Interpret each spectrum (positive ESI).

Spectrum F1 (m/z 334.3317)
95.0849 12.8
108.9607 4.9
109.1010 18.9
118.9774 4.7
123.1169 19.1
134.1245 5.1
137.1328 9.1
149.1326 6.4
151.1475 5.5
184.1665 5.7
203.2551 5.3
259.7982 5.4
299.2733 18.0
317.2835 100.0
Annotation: Tentative composition C19H44NO3+. This ion alone may not settle the call. Eluted at 28.1 min.

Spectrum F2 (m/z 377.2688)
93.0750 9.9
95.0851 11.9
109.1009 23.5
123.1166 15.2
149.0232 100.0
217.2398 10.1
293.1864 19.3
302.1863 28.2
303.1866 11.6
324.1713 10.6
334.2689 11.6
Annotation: Tentative formulas, best first: C23H37O4+ (score 0.66, explains 57%). Assuming C23H37O4+: main product ions: 149.0232 C8H5O3+, 123.1166 C9H15+, 109.1009 C8H13+, 95.0851 C7H11+. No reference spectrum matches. Eluted at 28.2 min.

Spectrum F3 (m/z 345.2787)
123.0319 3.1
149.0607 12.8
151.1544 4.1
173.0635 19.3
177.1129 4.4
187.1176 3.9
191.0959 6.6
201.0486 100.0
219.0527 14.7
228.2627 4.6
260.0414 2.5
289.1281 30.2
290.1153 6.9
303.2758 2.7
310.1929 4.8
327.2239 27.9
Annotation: The ion is C23H37O2+. This scan alone may not settle the call. Much of the strong signal is not assigned to this ion. Eluted at 29.2 min.

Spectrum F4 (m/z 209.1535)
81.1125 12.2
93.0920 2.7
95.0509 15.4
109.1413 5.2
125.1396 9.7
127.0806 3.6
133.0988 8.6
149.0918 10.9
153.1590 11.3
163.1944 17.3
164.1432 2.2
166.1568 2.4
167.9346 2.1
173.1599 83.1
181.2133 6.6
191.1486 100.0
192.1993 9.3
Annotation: Tentative composition C13H21O2+. Much of the strong signal is not assigned to this ion. Eluted at 27.3 min.

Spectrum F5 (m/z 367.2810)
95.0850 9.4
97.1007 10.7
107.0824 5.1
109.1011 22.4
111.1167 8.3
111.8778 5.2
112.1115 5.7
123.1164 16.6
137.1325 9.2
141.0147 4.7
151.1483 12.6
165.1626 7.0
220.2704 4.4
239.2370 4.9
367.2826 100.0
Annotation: By mass alone: 151.1483 C11H19+, 137.1325 C10H17+, 123.1164 C9H15+, 112.1115 C7H14N+, 111.1167 C8H15+, 109.1011 C8H13+, 97.1007 C7H13+, 95.0850 C7H11+. No formula scored well. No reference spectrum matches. Eluted at 26.8 min.

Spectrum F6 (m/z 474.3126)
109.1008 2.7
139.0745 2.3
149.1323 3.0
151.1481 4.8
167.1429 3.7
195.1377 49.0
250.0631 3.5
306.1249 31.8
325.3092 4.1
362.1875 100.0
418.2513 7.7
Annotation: Tentative formulas, best first: C28H45NO3P+ (score 0.15, explains 81%). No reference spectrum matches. Eluted at 29.4 min.

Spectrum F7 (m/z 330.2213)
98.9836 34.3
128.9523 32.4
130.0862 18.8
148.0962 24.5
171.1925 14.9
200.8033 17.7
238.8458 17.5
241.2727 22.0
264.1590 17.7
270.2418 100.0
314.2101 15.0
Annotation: By mass alone: 130.0862 C6H12NO2+. No formula scored well. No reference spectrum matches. Eluted at 26.3 min.

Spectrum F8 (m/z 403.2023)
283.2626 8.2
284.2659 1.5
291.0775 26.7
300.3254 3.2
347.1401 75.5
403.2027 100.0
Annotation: Tentative composition C23H32O4P+. (p = 0.67). Eluted at 26.5 min.
Peak formulas, by exact mass: 291.0775 = C15H16O4P+; 347.1401 = C19H24O4P+ (loss of C4H8); 403.2027 = C23H32O4P+ precursor
Structure candidates for C23H31O4P [M+H]+, most likely first: 40% Cc1cc2c(c(C(C)(C)C)c1)OP(=O)(O)Oc1c(cc(C)cc1C(C)(C)C)C2; 60% not listed

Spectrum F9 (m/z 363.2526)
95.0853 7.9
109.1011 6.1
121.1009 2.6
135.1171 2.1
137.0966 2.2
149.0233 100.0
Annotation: [M+H]+ of C22H34O4; a weak lead is Diheptyl phthalate, CCCCCCCOC(=O)c1ccccc1C(=O)OCCCCCCC or something close to it. (p = 0.54). Eluted at 26.9 min.
Peak formulas, by exact mass: 95.0853 = C7H11+; 109.1011 = C8H13+; 149.0233 = C8H5O3+

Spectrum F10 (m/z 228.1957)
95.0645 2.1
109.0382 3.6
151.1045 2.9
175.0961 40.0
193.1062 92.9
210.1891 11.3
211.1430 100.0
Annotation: The ion is C13H26NO2+. This scan alone may not settle the call. Much of the strong signal is not assigned to this ion. Eluted at 27.1 min.

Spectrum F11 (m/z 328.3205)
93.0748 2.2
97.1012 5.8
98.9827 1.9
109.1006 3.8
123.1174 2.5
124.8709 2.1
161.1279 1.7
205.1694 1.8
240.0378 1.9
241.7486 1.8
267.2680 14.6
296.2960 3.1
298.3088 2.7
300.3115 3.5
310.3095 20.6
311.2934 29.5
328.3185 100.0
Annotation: Neutral losses: NH3 to 311.2934, H2O to 310.3095. Tentative formulas, best first: C20H42NO2+ (score 0.96, explains 52%). Top candidate: [M+H]+ of C20H41NO2. Assuming C20H42NO2+: peaks explained: 311.2934 C20H39O2+, 310.3095 C20H40NO+, 267.2680 C18H35O+, 123.1174 C9H15+, 109.1006 C8H13+, 97.1012 C7H13+. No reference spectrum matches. Eluted at 26.9 min.

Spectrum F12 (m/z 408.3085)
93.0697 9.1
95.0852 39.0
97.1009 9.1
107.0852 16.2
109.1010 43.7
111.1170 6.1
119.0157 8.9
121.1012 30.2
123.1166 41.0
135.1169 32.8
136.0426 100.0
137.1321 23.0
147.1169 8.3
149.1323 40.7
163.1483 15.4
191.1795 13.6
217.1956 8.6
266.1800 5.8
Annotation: By mass alone: 163.1483 C12H19+, 149.1323 C11H17+, 147.1169 C11H15+, 137.1321 C10H17+, 135.1169 C10H15+, 123.1166 C9H15+, 121.1012 C9H13+, 111.1170 C8H15+, 109.1010 C8H13+, 107.0852 C8H11+, 97.1009 C7H13+, 95.0852 C7H11+, 93.0697 C7H9+. No formula scored well. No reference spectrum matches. Eluted at 27.1 min.

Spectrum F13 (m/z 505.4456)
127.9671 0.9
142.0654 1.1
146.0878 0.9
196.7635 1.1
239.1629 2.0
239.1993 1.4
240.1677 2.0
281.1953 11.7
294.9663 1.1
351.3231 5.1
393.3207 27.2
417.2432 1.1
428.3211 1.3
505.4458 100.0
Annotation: Tentative formulas, best first: C29H61O6+ (score 0.79, explains 51%). Top candidate: [M+H]+ of C29H60O6. Assuming C29H61O6+: assigned ions: 393.3207 C21H45O6+, 281.1953 C13H29O6+, 239.1993 C15H27O2+, 239.1629 C14H23O3+. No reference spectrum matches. Eluted at 28.0 min.

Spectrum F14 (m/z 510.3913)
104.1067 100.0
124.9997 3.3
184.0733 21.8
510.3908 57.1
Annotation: Probably LPC O-18:0, C26H56NO6P, as [M+H]+. (p = 0.75). Eluted at 27.5 min.
Peak formulas, by exact mass: 104.1067 = C5H14NO+; 184.0733 = C5H15NO4P+; 510.3908 = C26H57NO6P+ precursor

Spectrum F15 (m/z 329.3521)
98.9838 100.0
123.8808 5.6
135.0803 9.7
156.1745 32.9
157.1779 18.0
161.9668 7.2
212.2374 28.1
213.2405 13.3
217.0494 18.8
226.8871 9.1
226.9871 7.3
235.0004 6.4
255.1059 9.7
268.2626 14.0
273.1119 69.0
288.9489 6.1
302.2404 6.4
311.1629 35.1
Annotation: By mass alone: 156.1745 C10H22N+. No formula scored well. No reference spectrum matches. Eluted at 29.1 min.

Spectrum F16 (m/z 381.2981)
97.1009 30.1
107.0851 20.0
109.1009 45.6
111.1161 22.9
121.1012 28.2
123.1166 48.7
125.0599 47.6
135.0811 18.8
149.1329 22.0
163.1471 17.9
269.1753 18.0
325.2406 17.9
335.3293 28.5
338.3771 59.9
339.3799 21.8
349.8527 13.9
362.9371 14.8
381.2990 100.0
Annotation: Tentative composition C21H42NaO4+. This scan alone may not settle the call. (p = 0.76). Eluted at 28.9 min.
Peak formulas, by exact mass: 97.1009 = C7H13+; 107.0851 = C8H11+; 109.1009 = C8H13+; 111.1161 = C8H15+; 121.1012 = C9H13+; 123.1166 = C9H15+; 125.0599 = C7H9O2+; 135.0811 = C9H11O+; 149.1329 = C11H17+; 163.1471 = C12H19+; 381.2990 = C21H42NaO4+ precursor

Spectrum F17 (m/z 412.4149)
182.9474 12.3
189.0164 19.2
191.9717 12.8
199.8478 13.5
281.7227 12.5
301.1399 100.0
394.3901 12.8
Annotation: Tentative composition C26H54NO2+. This scan alone may not settle the call. Much of the strong signal is not assigned to this ion. Eluted at 29.1 min.

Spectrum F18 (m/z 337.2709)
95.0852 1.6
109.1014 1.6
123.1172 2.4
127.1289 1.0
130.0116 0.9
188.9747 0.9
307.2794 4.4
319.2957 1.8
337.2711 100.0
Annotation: By mass alone: 123.1172 C9H15+, 109.1014 C8H13+, 95.0852 C7H11+. No formula scored well. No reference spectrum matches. Eluted at 27.8 min.

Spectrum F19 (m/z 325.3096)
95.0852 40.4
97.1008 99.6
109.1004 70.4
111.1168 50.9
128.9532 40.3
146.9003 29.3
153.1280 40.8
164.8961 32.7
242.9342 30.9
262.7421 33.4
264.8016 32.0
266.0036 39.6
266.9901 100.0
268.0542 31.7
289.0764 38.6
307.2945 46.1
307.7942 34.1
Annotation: Tentative composition C21H41O2+. Eluted at 29.5 min.

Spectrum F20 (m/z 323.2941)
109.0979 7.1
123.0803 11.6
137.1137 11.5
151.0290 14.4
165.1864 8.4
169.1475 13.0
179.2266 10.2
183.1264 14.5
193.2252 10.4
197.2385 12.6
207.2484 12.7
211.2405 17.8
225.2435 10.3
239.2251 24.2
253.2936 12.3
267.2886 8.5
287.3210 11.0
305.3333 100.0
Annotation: The ion is C21H39O2+. This scan alone may not settle the call. Much of the strong signal is not assigned to this ion. Eluted at 28.0 min.

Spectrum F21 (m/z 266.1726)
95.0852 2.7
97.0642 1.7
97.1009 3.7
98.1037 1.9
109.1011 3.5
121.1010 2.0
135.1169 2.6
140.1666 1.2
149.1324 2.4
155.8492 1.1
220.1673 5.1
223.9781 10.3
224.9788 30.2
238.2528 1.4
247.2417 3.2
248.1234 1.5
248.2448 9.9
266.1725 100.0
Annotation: The ion is C13H25NNaO3+. This ion alone may not settle the call. Eluted at 27.6 min.

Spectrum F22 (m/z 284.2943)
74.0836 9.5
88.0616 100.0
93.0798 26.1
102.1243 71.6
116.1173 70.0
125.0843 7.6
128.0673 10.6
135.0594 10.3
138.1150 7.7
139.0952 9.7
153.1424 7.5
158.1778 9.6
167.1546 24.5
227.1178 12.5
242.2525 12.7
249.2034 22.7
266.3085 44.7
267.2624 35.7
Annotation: Tentative composition C18H38NO+. Much of the strong signal is not assigned to this ion. Eluted at 28.6 min.

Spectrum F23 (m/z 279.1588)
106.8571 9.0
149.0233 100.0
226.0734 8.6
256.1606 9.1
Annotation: C16H23O4+; most likely C16H22O4 as [M+H]+. No structure assigned. Class: Benzene and substituted derivatives. (p = 0.77). Eluted at 29.3 min.
Peak formulas, by exact mass: 149.0233 = C8H5O3+
Structure candidates for C16H22O4 [M+H]+, most likely first: 27% Diisobutyl phthalate, CC(C)COC(=O)c1ccccc1C(=O)OCC(C)C; 6% Octyl hydrogen phthalate, CCCCCCCCOC(=O)c1ccccc1C(=O)O; 6% Dibutyl phthalate, CCCCOC(=O)c1ccccc1C(=O)OCCCC; 61% not listed

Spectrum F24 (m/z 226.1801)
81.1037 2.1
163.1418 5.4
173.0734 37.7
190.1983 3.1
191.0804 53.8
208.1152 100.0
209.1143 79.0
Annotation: The ion is C13H24NO2+. This scan alone may not settle the call. Much of the strong signal is not assigned to this ion. Eluted at 27.1 min.

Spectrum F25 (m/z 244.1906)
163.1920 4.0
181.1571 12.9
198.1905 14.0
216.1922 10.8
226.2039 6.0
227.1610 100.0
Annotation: Tentative composition C13H26NO3+. Eluted at 27.1 min.

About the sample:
Species: Homo sapiens
Acquired on: LTQ Orbitrap Velos
Study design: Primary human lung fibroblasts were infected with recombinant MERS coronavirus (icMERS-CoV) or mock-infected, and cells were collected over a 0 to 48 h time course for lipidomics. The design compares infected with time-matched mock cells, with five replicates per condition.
This injection: treatment: icMERS-CoV infection; material: primary lung fibroblasts; method: lipidomics LC-MS/MS, positive mode, HSS T3, LTQ Orbitrap Velos; time: 12 h
Data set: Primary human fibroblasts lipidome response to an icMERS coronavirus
